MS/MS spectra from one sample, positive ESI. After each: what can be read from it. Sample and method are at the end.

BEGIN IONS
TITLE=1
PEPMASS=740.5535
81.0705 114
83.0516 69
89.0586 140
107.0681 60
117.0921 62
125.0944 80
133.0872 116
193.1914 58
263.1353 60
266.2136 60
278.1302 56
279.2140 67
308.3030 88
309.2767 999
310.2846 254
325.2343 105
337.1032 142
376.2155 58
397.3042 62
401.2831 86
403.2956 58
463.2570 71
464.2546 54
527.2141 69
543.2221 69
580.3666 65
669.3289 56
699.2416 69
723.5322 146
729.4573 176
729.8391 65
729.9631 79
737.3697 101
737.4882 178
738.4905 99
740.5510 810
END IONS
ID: Ion formula probably C38H78NO12+. This scan alone may not settle the call. Retention 7.6 min.
Fragment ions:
  m/z 81.0705 C6H9+
  m/z 89.0586 C4H9O2+
  m/z 309.2767 C20H37O2+
  m/z 401.2831 C29H37O+
  m/z 740.5510 C38H78NO12+ (precursor)

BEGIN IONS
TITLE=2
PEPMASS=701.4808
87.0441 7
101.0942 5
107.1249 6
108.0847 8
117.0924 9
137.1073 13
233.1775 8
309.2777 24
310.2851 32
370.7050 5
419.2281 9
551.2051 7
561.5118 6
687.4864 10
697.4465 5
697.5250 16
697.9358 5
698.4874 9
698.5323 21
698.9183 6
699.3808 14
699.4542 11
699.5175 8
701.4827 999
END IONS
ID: Ion formula probably C36H70NaO11+. This scan alone may not settle the call. Retention 7.6 min.

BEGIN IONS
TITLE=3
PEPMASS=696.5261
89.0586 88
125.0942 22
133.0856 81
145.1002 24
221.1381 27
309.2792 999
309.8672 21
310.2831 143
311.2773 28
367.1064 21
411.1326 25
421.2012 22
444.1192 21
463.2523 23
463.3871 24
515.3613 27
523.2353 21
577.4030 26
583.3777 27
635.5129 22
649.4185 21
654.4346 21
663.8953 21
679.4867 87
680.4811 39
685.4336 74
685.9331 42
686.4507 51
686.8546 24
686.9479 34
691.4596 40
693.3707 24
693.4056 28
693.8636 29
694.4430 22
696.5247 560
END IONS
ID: [M+NH4]+ of C36H70O11; a weak lead is CCCCCCCCC=CCCCCCCCC(=O)OCCOCCOCCOCCOCCOCCOCCOCCOCCO or something close to it. This scan alone may not settle the call. Retention 7.6 min.
Fragment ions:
  m/z 89.0586 C4H9O2+
  m/z 133.0856 C6H13O3+
  m/z 309.2792 C20H37O2+
  m/z 696.5247 C36H74NO11+ (precursor)
Chance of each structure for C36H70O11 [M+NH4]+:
  CCCCCCCCC=CCCCCCCCC(=O)OCCOCCOCCOCCOCCOCCOCCOCCOCCO 63%
  not listed 37%

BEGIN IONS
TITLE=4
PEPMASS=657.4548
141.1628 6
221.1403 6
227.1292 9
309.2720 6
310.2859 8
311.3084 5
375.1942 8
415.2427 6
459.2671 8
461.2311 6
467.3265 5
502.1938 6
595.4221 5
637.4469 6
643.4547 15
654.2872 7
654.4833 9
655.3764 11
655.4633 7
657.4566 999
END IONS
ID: Ion formula C34H66NaO10+; adduct and structure open. Another ion of the same compound would help confirm this. Retention 7.6 min.

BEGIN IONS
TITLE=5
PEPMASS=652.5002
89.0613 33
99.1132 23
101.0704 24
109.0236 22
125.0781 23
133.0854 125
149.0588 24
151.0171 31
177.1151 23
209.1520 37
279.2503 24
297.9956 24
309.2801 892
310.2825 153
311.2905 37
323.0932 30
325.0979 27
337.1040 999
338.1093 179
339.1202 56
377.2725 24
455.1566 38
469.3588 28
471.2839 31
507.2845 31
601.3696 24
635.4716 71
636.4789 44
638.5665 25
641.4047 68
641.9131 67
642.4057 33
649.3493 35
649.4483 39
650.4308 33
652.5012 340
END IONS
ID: Ion formula C34H70NO10+; adduct and structure open. Retention 7.6 min.

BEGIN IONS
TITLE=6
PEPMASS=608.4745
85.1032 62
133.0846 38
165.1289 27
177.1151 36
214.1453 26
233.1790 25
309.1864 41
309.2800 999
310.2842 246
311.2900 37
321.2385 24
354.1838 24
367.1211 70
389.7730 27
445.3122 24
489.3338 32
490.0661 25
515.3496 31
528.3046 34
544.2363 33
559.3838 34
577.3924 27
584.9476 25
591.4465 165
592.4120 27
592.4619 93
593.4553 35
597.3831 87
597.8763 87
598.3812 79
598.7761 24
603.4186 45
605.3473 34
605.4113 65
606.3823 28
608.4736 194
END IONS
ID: Likely formula C32H62O9 ([M+NH4]+, ion C32H66NO9+). This scan alone may not settle the call. Retention 7.6 min.
Fragment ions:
  m/z 309.2800 C20H37O2+
  m/z 591.4465 C32H63O9+ loss of NH3
  m/z 608.4736 C32H66NO9+ (precursor)
Chance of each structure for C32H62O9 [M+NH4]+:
  CCCCCCCCC=CCCCCCCCC(=O)OCCOCCOCCOCCOCCOCCOCCO (in silico) 16%
  not listed 84%

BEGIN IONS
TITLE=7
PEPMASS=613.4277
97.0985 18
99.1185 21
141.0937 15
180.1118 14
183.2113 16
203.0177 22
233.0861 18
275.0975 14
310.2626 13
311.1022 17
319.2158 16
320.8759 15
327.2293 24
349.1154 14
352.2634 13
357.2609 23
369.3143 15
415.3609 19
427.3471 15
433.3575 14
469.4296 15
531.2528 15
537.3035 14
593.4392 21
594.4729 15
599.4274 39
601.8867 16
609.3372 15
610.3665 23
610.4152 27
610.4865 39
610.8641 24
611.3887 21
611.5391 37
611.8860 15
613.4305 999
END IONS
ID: Ion formula C32H62NaO9+; adduct and structure open. Another ion of the same compound would help confirm this. Retention 7.6 min.

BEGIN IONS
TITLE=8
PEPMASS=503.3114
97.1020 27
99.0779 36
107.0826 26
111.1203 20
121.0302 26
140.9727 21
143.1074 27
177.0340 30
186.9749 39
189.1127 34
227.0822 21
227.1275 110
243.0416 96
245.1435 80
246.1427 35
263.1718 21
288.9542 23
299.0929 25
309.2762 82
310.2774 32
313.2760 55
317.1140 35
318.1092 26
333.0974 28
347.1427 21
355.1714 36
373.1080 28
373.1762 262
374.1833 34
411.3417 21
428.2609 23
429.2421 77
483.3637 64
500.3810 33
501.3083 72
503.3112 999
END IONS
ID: Ion formula probably C28H43N2O6+. Retention 7.6 min.

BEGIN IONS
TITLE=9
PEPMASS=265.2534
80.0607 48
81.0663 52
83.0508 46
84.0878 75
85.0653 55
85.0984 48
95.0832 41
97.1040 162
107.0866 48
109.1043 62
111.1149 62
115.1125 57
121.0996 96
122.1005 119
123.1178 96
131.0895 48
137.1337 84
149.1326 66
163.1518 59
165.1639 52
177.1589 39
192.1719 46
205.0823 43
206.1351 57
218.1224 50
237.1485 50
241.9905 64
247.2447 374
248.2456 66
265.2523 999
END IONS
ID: Ion formula C18H33O+; adduct and structure open. Retention 7.7 min.

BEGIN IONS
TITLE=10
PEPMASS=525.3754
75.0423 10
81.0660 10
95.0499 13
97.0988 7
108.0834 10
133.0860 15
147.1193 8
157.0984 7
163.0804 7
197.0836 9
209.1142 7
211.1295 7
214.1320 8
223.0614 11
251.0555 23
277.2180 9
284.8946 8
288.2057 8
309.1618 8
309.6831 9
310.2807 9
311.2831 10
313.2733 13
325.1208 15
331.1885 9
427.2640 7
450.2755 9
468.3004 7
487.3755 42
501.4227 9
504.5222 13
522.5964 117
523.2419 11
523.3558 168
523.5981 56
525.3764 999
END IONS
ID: Ion formula probably C28H54NaO7+. This scan alone may not settle the call. Retention 7.7 min.

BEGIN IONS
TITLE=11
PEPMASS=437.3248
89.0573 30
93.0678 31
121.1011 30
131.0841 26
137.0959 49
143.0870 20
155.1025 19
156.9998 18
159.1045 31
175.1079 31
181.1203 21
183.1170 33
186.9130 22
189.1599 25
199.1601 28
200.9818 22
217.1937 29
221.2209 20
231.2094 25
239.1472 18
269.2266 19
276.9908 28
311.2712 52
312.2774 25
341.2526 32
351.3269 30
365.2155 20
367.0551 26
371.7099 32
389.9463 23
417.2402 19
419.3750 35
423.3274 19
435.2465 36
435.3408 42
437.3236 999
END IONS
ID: Ion formula probably C26H45O5+. This scan alone may not settle the call. Retention 7.7 min.

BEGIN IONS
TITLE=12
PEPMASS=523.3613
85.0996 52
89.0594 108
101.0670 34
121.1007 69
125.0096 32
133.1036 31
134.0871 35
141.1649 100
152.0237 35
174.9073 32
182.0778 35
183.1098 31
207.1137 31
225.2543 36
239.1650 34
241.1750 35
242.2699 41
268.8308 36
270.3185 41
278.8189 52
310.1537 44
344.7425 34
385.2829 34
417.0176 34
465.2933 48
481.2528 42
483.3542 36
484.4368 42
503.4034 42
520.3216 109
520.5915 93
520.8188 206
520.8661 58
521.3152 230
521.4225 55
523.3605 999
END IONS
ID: Ion formula probably C30H51O7+. This scan alone may not settle the call. Retention 7.7 min.

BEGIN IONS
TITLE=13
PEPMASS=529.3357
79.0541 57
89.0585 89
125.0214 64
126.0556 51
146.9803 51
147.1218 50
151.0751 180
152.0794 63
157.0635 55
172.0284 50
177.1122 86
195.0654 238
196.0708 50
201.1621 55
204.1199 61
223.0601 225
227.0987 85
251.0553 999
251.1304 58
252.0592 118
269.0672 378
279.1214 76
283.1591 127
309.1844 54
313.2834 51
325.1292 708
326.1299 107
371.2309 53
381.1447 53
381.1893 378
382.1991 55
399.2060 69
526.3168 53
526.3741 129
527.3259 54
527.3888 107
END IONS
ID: Fragments with one fitting formula: 126.0556 C6H8NO2+, 79.0541 C6H7+. Retention 7.7 min.

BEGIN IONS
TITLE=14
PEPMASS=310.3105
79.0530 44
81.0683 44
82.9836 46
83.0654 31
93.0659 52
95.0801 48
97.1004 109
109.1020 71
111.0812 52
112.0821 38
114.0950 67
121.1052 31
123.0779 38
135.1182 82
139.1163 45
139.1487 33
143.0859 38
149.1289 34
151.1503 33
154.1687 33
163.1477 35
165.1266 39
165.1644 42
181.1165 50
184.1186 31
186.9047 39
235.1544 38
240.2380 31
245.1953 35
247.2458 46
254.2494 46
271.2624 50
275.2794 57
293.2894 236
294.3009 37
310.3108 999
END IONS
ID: Ion formula probably C20H40NO+. Retention 7.7 min.

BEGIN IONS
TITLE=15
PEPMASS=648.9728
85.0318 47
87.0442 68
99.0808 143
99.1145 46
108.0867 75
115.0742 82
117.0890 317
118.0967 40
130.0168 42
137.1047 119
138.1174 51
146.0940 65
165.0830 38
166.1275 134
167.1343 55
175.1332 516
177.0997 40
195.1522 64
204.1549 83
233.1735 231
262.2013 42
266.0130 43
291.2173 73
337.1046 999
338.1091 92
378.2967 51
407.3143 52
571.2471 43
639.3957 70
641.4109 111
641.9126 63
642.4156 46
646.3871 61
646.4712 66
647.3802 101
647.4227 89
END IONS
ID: Fragments with one fitting formula: 99.0808 C6H11O+, 87.0442 C4H7O2+. Retention 7.8 min.

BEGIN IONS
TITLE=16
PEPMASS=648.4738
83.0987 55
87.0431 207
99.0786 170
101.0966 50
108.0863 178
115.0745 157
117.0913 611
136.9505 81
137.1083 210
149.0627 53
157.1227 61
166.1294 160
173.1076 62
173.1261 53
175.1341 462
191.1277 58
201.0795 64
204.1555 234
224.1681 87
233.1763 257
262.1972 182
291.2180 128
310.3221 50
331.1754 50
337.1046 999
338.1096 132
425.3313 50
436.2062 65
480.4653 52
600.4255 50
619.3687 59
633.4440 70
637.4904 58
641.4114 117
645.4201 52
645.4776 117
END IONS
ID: Fragments with one fitting formula: 157.1227 C9H17O2+, 117.0913 C6H13O2+, 101.0966 C6H13O+, 87.0431 C4H7O2+. Retention 7.9 min.

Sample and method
Species: Homo sapiens
Acquired on: maXis
Sample: material: feces
Title: Danone fermentation study
